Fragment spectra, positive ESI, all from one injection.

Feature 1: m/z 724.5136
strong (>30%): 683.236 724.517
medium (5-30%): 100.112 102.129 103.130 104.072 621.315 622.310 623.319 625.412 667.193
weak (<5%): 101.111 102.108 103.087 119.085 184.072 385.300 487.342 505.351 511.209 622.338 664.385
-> By mass alone: 103.087 C4H11N2O+, 102.129 C6H16N+, 100.112 C6H14N+. tR 4.6 min.

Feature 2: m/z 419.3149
strong (>30%): 149.023 [C8H5O3+] 419.318 [C26H43O4+ (precursor)]
medium (5-30%): 57.072 71.087 85.102 [C6H13+] 127.149 [C9H19+] 275.166 [C17H23O3+] 293.174 [C17H25O4+]
weak (<5%): 121.029 167.034 [C8H7O4+]
-> [M+H]+ of C26H42O4; probably Diisononyl phthalate, CC(C)CCCCCCOC(=O)c1ccccc1C(=O)OCCCCCCC(C)C or a near isomer. (p = 0.76). tR 4.8 min.
Candidates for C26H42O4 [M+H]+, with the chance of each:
- Diisononyl phthalate, CC(C)CCCCCCOC(=O)c1ccccc1C(=O)OCCCCCCC(C)C 0.76
- Bis(3,5,5-trimethylhexyl) phthalate, CC(CCOC(=O)c1ccccc1C(=O)OCCC(C)CC(C)(C)C)CC(C)(C)C 0.08
- something else 0.16

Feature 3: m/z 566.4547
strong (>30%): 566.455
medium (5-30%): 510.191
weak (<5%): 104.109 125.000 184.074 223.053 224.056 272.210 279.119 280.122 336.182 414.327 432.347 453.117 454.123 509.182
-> Ion formula probably C30H65NO6P+. tR 4.7 min.

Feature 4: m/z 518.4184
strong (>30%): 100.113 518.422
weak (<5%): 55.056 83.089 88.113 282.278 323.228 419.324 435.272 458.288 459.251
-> By mass alone: 100.113 C6H14N+. Candidate ion formulas, none certain: C32H56NO4+ (38% of fragment height). tR 4.8 min.

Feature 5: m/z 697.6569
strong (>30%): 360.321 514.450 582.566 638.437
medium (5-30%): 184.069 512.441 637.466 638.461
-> Ion formula probably C44H86N2NaO2+. This scan alone may not settle the call. tR 4.5 min.

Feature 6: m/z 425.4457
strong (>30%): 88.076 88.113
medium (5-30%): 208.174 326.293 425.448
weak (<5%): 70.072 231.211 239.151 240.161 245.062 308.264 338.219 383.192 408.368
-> By mass alone: 88.113 C5H14N+, 88.076 C4H10NO+. Candidate ion formulas, none certain: C27H57N2O+ (47% of fragment height). tR 4.5 min.

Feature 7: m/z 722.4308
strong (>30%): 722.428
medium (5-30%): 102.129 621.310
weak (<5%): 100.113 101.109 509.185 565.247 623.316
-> By mass alone: 102.129 C6H16N+, 100.113 C6H14N+. tR 4.6 min.

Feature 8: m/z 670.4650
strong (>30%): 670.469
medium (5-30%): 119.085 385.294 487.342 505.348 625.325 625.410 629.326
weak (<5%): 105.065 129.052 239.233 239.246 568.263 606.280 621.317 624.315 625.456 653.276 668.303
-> Neutral losses: C2H7N to 625.410. By mass alone: 119.085 C9H11+. tR 4.6 min.

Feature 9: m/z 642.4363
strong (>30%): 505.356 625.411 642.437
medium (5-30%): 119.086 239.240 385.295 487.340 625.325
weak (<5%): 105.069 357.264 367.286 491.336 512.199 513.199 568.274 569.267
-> Neutral losses: NH3 to 625.411. By mass alone: 119.086 C9H11+. tR 4.6 min.

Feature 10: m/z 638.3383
strong (>30%): 509.185 [C25H35O7P2+] 565.248 [C29H43O7P2+ (loss of C4H11N)] 621.311 [C33H51O7P2+ (loss of NH3)]
medium (5-30%): 215.144 [C15H19O+] 223.052 [C11H12O3P+] 271.206 [C19H27O+] 279.115 [C15H20O3P+] 335.178 [C19H28O3P+] 397.062 [C17H19O7P2+] 453.123 [C21H27O7P2+] 623.320 638.337 [C33H54NO7P2+ (precursor)]
weak (<5%): 213.165 241.064 241.197 243.176 297.126 433.156 619.333 622.357 622.751 622.947
-> Ion formula probably C33H54NO7P2+. (p = 0.59). tR 4.7 min.
Candidates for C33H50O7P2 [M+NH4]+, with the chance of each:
- CC(C)(C)c1ccc(OP2OCC3(CO2)COP(=O)(Oc2ccc(C(C)(C)C)cc2C(C)(C)C)OC3)c(C(C)(C)C)c1 0.39
- something else 0.61

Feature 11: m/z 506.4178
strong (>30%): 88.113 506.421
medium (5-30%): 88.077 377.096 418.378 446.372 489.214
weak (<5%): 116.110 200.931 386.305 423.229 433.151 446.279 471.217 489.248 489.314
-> By mass alone: 88.113 C5H14N+, 88.077 C4H10NO+. tR 4.9 min.

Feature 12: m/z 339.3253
strong (>30%): 339.329 [C22H43O2+ (precursor)]
medium (5-30%): 267.268 [C18H35O+ (loss of C4H8O)]
weak (<5%): 57.073 67.056 69.072 71.087 81.071 [C6H9+] 83.088 85.103 95.086 [C7H11+] 97.103 98.976 109.101 [C8H13+] 111.117 [C8H15+] 114.962 123.117 [C9H15+] 137.134 [C10H17+] 143.152 158.996 159.032 184.148 219.018 219.054 249.264 256.169 256.965 279.034 297.154
-> Ion formula probably C22H43O2+. (p = 0.84). tR 4.8 min.

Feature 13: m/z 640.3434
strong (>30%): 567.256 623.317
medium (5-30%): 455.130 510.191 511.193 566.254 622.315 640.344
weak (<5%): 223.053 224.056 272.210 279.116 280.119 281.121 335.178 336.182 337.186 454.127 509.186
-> Neutral losses: NH3 to 623.317. tR 4.7 min.

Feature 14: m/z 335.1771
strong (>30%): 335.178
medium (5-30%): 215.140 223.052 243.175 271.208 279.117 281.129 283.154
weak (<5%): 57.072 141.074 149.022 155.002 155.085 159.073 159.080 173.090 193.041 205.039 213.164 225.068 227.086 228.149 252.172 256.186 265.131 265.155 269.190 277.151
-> Ion formula probably C19H28O3P+. May be an in-source fragment. tR 4.6 min.

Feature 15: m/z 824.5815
strong (>30%): 806.570 [C46H81NO8P+ (loss of H2O)] 824.579 [C46H83NO9P+ (precursor)]
medium (5-30%): 184.073 [C5H15NO4P+]
weak (<5%): 704.310
-> Ion formula probably C46H83NO9P+. (p = 0.59). tR 4.6 min.

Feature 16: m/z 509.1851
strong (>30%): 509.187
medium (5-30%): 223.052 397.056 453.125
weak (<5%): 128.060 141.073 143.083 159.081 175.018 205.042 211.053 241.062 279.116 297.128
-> Reads as metal adduct ion. (p = 0.66). tR 4.6 min.

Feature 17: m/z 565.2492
strong (>30%): 509.186 [C25H35O7P2+ (loss of C4H8)] 565.249 [C29H43O7P2+ (precursor)]
medium (5-30%): 223.052 [C11H12O3P+] 279.114 335.181 [C26H23+] 453.123 [C21H27O7P2+]
weak (<5%): 205.041 215.143 [C15H19O+] 241.062 271.205 [C19H27O+] 297.127 397.061 [C17H19O7P2+]
-> Ion formula probably C29H43O7P2+. (p = 0.58). tR 4.7 min.

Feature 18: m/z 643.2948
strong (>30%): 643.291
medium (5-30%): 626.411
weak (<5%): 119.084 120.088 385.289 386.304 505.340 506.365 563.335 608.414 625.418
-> The ion is C33H50NaO7P2+. This ion alone may not settle the call. tR 4.5 min.

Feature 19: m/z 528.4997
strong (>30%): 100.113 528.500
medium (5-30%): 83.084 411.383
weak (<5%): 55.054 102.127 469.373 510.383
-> Candidate ion formulas, none certain: C32H66NO4+ (73% of fragment height). If C32H66NO4+: fragments: 411.383 C26H51O3+, 55.054 C4H7+. tR 4.5 min.

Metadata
Run type: pooled QC
Method: reversed-phase LC-MS, positive mode, QTOF
Data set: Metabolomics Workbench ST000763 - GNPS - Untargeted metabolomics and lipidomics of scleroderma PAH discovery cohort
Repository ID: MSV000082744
